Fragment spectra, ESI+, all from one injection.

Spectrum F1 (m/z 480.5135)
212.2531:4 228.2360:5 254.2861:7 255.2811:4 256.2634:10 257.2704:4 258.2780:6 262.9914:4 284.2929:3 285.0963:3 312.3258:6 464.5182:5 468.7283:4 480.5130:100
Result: Tentative composition C32H66NO+. Elutes at 782 s.

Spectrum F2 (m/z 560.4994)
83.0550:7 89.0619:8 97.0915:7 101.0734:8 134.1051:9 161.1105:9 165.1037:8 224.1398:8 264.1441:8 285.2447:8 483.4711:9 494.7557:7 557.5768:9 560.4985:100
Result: Ion formula C34H67NNaO3+; adduct and structure open. This ion alone may not settle the call. Elutes at 788 s.

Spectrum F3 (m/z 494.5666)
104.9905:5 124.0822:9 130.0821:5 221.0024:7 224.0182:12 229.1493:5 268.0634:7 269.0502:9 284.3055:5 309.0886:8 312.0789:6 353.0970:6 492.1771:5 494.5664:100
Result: Tentative composition C34H72N+. This scan alone may not settle the call. Elutes at 791 s.

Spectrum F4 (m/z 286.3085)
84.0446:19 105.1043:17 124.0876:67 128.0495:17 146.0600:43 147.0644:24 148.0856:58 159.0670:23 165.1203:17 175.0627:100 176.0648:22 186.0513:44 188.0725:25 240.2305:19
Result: By mass alone: 84.0446 C4H6NO+. Formula: undetermined. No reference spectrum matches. Elutes at 797 s.

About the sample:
Organism or sample type: Pseudomonas aeruginosa
Acquired on: maXis
Treatment: no bicarbonate (control)
Strain: PACF09
Dataset: Bicarbonate and Pseudomonas 3D
